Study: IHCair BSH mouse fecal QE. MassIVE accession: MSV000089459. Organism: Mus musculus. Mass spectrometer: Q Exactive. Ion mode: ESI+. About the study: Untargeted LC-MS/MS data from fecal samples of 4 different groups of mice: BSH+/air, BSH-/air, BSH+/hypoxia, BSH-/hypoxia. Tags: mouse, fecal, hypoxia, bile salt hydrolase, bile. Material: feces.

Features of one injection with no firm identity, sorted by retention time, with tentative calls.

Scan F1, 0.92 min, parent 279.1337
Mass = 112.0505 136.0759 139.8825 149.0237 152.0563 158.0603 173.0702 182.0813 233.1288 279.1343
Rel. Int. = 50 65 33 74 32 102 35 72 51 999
ion = - [C8H10NO+] - [C8H5O3+] - [C10H8NO+] - [C9H12NO3+ (loss of C5H7NO)] [C13H17N2O2+ (loss of CH2O2)] [C14H19N2O4+ precursor]
Annotation?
C14H19N2O4+; most likely C14H18N2O4 as [M+H]+. No structure assigned. This scan alone may not settle the call. (p = 0.71).
Ranked candidates for C14H18N2O4 [M+H]+: NC(Cc1ccccc1)C(=O)N1CC(O)CC1C(=O)O (0.24); not listed (0.76)

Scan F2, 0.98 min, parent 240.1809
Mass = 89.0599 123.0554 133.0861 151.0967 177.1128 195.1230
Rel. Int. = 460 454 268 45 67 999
ion = [C4H9O2+] - - [C6H15O4+ (*OCCOCCOCCO)] [C8H17O4+ (loss of C2H9NO)] [C8H19O5+ (loss of C2H7N)]
What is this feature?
Likely 3,6,9,12-Tetraoxatetradecan-1-ol, CCOCCOCCOCCOCCO (C10H22O5, [M+NH4]+). Likely class: Organooxygen compounds. (p = 0.71).
Ranked candidates for C10H22O5 [M+NH4]+: 3,6,9,12-Tetraoxatetradecan-1-ol, CCOCCOCCOCCOCCO (0.71); not listed (0.29)

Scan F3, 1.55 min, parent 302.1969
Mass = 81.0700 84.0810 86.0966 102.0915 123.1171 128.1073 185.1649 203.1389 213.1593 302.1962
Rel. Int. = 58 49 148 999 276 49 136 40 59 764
ion = [C6H9+] [C5H10N+] [C5H12N+] [C5H12NO+] [C9H15+] [C7H14NO+] - - - [C15H28NO5+ precursor]
What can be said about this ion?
Tentative composition C15H28NO5+. (p = 0.74).
Ranked candidates for C15H27NO5 [M+H]+: CC1(C)CC(OC(=O)CCC(=O)O)CC(C)(C)N1CCO (0.18); CCON1C(C)(C)CC(OC(=O)CCC(=O)O)CC1(C)C (0.05); not listed (0.77)

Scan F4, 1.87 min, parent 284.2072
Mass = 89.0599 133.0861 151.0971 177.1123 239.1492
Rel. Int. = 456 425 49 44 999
ion = [C4H9O2+] [C6H13O3+] [C6H15O4+] - [C10H23O6+ (loss of C2H7N)]
Which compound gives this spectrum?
Tentatively 3,6,9,12,15-Pentaoxaheptadecan-1-ol, CCOCCOCCOCCOCCOCCO (C12H26O6, [M+NH4]+). Likely class: Organooxygen compounds. (p = 0.54).
Ranked candidates for C12H26O6 [M+NH4]+: 3,6,9,12,15-Pentaoxaheptadecan-1-ol, CCOCCOCCOCCOCCOCCO (0.54); not listed (0.46)

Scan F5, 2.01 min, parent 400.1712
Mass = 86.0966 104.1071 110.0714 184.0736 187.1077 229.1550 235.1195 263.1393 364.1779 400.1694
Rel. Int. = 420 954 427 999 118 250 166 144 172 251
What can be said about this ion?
By mass alone: 110.0714 C5H8N3+, 104.1071 C5H14NO+, 86.0966 C5H12N+. Ranked ion formulas (unconfirmed): C17H26N3O8+, score 0.18.

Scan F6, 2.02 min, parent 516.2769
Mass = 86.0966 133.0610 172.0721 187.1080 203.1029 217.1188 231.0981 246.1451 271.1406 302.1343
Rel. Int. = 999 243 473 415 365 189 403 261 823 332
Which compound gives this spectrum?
By mass alone: 172.0721 C6H10N3O3+, 86.0966 C5H12N+.

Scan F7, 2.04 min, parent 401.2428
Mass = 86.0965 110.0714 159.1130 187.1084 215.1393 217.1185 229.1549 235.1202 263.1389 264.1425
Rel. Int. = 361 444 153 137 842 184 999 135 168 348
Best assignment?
By mass alone: 159.1130 C7H15N2O2+, 110.0714 C5H8N3+, 86.0965 C5H12N+.

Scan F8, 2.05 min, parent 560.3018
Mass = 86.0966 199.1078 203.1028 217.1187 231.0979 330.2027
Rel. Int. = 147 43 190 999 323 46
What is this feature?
By mass alone: 86.0966 C5H12N+. Ranked ion formulas (unconfirmed): C26H46N3O8S+, score 0.15.

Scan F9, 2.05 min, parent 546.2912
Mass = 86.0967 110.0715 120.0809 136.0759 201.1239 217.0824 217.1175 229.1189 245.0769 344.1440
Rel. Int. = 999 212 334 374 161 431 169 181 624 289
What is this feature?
By mass alone: 136.0759 C8H10NO+, 120.0809 C8H10N+, 110.0715 C5H8N3+, 86.0967 C5H12N+.

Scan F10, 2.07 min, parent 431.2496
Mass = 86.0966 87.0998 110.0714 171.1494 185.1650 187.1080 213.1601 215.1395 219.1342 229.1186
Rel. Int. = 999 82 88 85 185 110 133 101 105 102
ion = [C5H12N+] - [C5H8N3+] [C9H19N2O+] [C10H21N2O+] [C8H15N2O3+] [C11H21N2O2+] [C10H19N2O3+] [C9H19N2O4+] [C10H17N2O4+]
Best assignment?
C19H35N4O7+; most likely C19H34N4O7 as [M+H]+. No structure assigned. (p = 0.89)

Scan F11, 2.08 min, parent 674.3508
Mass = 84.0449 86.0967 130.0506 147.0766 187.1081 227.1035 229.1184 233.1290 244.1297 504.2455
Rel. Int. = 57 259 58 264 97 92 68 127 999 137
ion = [C4H6NO+] [C5H12N+] [C5H8NO3+] [C5H11N2O3+] [C8H15N2O3+] - - [C13H17N2O2+] [C10H18N3O4+] -
Which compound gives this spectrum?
C30H49N7NaO9+; most likely C30H49N7O9 as [M+Na]+. No structure assigned. Another ion of the same compound would help confirm this. (p = 0.80)

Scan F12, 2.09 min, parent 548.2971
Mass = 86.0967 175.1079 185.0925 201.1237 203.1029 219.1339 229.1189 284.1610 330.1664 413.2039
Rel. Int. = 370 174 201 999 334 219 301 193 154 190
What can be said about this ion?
Ranked ion formulas (unconfirmed): C28H42N3O8+, score 0.73. If right, neutral C28H41N3O8, [M+H]+. Under C28H42N3O8+: peaks explained: 330.1664 C14H24N3O6+, 284.1610 C13H22N3O4+, 229.1189 C10H17N2O4+, 219.1339 C9H19N2O4+, 203.1029 C8H15N2O4+, 201.1237 C9H17N2O3+, 185.0925 C8H13N2O3+, 175.1079 C7H15N2O3+, 86.0967 C5H12N+.

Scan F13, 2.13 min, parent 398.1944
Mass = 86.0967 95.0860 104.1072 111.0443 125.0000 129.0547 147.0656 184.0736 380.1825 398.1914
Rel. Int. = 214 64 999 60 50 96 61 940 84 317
ion = [C5H12N+] [C7H11+] [C5H14NO+] [C6H7O2+] [C2H6O4P+] [C6H9O3+] [C6H11O4+] [C5H15NO4P+] [C16H31NO7P+ (loss of H2O)] [C16H33NO8P+ precursor]
Best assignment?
Tentatively the lipid LPC 8:1;O (C16H32NO8P, [M+H]+). (p = 0.54)

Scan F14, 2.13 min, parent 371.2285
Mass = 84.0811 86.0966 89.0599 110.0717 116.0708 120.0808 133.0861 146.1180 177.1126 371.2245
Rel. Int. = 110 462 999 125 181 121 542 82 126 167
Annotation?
By mass alone: 146.1180 C7H16NO2+, 133.0861 C6H13O3+, 120.0808 C8H10N+, 116.0708 C5H10NO2+, 110.0717 C5H8N3+, 89.0599 C4H9O2+, 86.0966 C5H12N+, 84.0811 C5H10N+. Ranked ion formulas (unconfirmed): C17H31N4O5+, score 0.08.

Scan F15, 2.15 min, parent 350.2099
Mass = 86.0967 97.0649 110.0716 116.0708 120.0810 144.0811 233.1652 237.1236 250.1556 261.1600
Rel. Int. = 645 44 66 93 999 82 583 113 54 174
ion = [C5H12N+] [C6H9O+] [C5H8N3+] [C5H10NO2+] [C8H10N+] [C10H10N+] [C14H21N2O+] [C12H17N2O3+] [C13H20N3O2+] [C15H21N2O2+ (loss of C3H7NO2)]
Best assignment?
[M+H]+ of C18H27N3O4; a weak lead is Phe-Ile-Ala, CCC(C)C(NC(=O)C(N)Cc1ccccc1)C(=O)NC(C)C(=O)O or something close to it. Likely class: Polypeptides. (p = 0.51).
Ranked candidates for C18H27N3O4 [M+H]+: Phe-Ile-Ala, CCC(C)C(NC(=O)C(N)Cc1ccccc1)C(=O)NC(C)C(=O)O (0.06); Leu-Phe-Ala, CC(C)CC(N)C(=O)NC(Cc1ccccc1)C(=O)NC(C)C(=O)O (0.06); Ile-Phe-Ala, CCC(C)C(N)C(=O)NC(Cc1ccccc1)C(=O)NC(C)C(=O)O (0.04); Phe-Ala-Ile, CCC(C)C(NC(=O)C(C)NC(=O)C(N)Cc1ccccc1)C(=O)O (0.03); not listed (0.81)

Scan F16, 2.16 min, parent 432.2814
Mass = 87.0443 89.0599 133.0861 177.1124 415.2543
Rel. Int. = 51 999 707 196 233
ion = [C4H7O2+] [C4H9O2+ (*CCOCCO)] [C6H13O3+ (*CCOCCOCCO)] [C8H17O4+ (*CCOCCOCCOCCO)] [C18H39O10+ (loss of NH3)]
Which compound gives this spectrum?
Likely Nonaethylene glycol, OCCOCCOCCOCCOCCOCCOCCOCCOCCO (C18H38O10, [M+NH4]+). Likely class: Organooxygen compounds. (p = 0.88).
Ranked candidates for C18H38O10 [M+NH4]+: Nonaethylene glycol, OCCOCCOCCOCCOCCOCCOCCOCCOCCO (0.88); not listed (0.12)

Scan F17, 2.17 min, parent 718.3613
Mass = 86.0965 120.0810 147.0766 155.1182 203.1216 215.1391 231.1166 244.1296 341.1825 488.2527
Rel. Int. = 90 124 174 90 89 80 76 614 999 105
ion = [C5H12N+] [C8H10N+] [C5H11N2O3+] [C8H15N2O+] [C9H19N2OS+] [C10H19N2O3+] - [C10H18N3O4+] [C15H25N4O5+] -
What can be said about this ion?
[M+H]+ of C34H51N7O8S; a weak lead is CSCCC(NC(=O)C(N)C(C)C)C(=O)NC(Cc1ccccc1)C(=O)N1CCCC1C(=O)N1CCCC1C(=O)NC(CCC(N)=O)C(=O)O or something close to it. Likely class: Polypeptides. (p = 0.54).
Ranked candidates for C34H51N7O8S [M+H]+: CSCCC(NC(=O)C(N)C(C)C)C(=O)NC(Cc1ccccc1)C(=O)N1CCCC1C(=O)N1CCCC1C(=O)NC(CCC(N)=O)C(=O)O (0.54); not listed (0.46)

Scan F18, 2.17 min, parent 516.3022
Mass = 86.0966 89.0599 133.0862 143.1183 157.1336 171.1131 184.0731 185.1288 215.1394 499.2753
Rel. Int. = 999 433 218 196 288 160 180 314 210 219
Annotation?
Losses from the precursor: NH3 to 499.2753. By mass alone: 171.1131 C8H15N2O2+, 157.1336 C8H17N2O+, 143.1183 C7H15N2O+, 133.0862 C6H13O3+, 89.0599 C4H9O2+, 86.0966 C5H12N+. Ranked ion formulas (unconfirmed): C23H42N5O8+, score 0.31.

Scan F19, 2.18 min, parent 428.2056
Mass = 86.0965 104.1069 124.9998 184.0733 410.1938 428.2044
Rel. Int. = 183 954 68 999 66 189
ion = [C5H12N+] [C5H14NO+] [C2H6O4P+] [C5H15NO4P+] [C17H33NO8P+ (loss of H2O)] [C17H35NO9P+ precursor]
Which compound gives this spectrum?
Probably LPC 9:1;O2, C17H34NO9P, as [M+H]+. (p = 0.78)

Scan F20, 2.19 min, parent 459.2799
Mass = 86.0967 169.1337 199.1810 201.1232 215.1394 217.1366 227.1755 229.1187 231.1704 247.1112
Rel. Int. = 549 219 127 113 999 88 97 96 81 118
ion = [C5H12N+] [C9H17N2O+] [C11H23N2O+] [C9H17N2O3+] [C10H19N2O3+] - [C12H23N2O2+] [C10H17N2O4+] [C11H23N2O3+] -
Identity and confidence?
Tentative composition C21H39N4O7+. (p = 0.87)

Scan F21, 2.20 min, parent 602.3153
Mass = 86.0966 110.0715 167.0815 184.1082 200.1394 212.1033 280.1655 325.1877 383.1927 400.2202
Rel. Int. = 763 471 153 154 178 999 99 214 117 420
ion = [C5H12N+] [C5H8N3+] [C8H11N2O2+] [C8H14N3O2+] [C9H18N3O2+] [C9H14N3O3+] [C14H22N3O3+] [C15H25N4O4+] - [C17H30N5O6+]
Annotation?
C25H44N7O10+; most likely C25H43N7O10 as [M+H]+. No structure assigned. This scan alone may not settle the call. (p = 0.88)

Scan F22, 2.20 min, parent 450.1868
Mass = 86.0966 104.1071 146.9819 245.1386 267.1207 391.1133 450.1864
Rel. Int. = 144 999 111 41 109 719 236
ion = [C5H12N+] [C5H14NO+] [C2H5NaO4P+] [C12H21O5+] [C12H20NaO5+] [C14H25NaO9P+ (loss of C3H9N)] [C17H34NNaO9P+ precursor]
What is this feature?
Tentatively the lipid LPC 9:1;O2 (C17H34NO9P, [M+Na]+). (p = 0.52)

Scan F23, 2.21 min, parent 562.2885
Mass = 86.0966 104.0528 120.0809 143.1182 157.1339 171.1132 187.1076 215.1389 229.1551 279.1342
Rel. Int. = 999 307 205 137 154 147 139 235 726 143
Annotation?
By mass alone: 171.1132 C8H15N2O2+, 157.1339 C8H17N2O+, 143.1182 C7H15N2O+, 120.0809 C8H10N+, 86.0966 C5H12N+.

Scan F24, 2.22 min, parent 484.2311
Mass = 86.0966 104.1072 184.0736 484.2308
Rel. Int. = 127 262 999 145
ion = [C5H12N+] [C5H14NO+] [C5H15NO4P+] [C20H39NO10P+ precursor]
What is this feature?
C20H39NO10P+; most likely C20H38NO10P as [M+H]+. No structure assigned. Likely class: Glycerophospholipids. (p = 0.97).
Ranked candidates for C20H38NO10P [M+H]+: CCCCCC(=O)OCC(COP(=O)([O-])OCC[N+](C)(C)C)OC(=O)CCCCC(=O)O (in silico) (0.04); CCCCCCC(=O)OCC(COP(=O)([O-])OCC[N+](C)(C)C)OC(=O)CCCC(=O)O (in silico) (0.04); CCCCCC(=O)OC(COC(=O)CCCCC(=O)O)COP(=O)([O-])OCC[N+](C)(C)C (in silico) (0.03); not listed (0.89)

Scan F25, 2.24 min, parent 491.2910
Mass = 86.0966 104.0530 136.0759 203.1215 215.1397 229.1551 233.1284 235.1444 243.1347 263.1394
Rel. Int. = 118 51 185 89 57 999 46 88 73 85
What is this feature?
By mass alone: 136.0759 C8H10NO+, 86.0966 C5H12N+. Ranked ion formulas (unconfirmed): C30H39N2O4+, score 0.46.

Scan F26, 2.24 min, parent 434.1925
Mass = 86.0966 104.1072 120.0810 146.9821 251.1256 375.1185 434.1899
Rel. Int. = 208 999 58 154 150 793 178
ion = [C5H12N+] [C5H14NO+] [C8H10N+] [C2H5NaO4P+] [C12H20NaO4+] [C14H25NaO8P+ (loss of C3H9N)] [C17H34NNaO8P+ precursor]
What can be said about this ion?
Tentatively the lipid LPC 9:1;O (C17H34NO8P, [M+Na]+). (p = 0.51)

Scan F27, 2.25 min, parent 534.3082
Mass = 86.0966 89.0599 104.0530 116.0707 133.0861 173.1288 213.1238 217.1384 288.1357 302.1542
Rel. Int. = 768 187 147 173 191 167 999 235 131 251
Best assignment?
Tentative composition C29H44NO8+. The call may need more than this one scan.

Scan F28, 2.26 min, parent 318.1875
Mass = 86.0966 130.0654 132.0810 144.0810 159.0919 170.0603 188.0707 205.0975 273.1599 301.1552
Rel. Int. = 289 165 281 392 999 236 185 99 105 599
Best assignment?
By mass alone: 144.0810 C10H10N+, 132.0810 C9H10N+, 130.0654 C9H8N+, 86.0966 C5H12N+.

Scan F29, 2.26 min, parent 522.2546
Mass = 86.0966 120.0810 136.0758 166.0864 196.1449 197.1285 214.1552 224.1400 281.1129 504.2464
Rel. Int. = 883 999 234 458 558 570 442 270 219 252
ion = [C5H12N+] [C8H10N+] [C8H10NO+] [C9H12NO2+] [C10H18N3O+] [C10H17N2O2+] [C10H20N3O2+] [C11H18N3O2+] [C13H17N2O5+] [C24H34N5O7+ (loss of H2O)]
What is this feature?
C24H36N5O8+; most likely C24H35N5O8 as [M+H]+. No structure assigned. Likely class: Polypeptides. (p = 0.89).
Ranked candidates for C24H35N5O8 [M+H]+: CC(C)CC(NC(=O)C(N)CCC(N)=O)C(=O)NC(CC(=O)O)C(=O)NC(Cc1ccccc1)C(=O)O (in silico) (0.15); CCC(C)C(NC(=O)C(N)CCC(N)=O)C(=O)NC(CC(=O)O)C(=O)NC(Cc1ccccc1)C(=O)O (in silico) (0.05); not listed (0.80)

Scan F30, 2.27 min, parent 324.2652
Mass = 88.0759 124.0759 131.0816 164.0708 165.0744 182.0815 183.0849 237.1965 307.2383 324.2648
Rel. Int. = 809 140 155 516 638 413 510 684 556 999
ion = [C4H10NO+] [C7H10NO+] [C5H11N2O2+] [C9H10NO2+] - - - [C14H25N2O+ (loss of C4H9NO)] [C18H31N2O2+ (loss of NH3)] [C18H34N3O2+ precursor]
Annotation?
Tentative composition C18H34N3O2+. (p = 0.81).
Ranked candidates for C18H33N3O2 [M+H]+: NC1CCC(CC2CCC(NC(=O)N3CCOCC3)CC2)CC1 (in silico) (0.14); not listed (0.86)
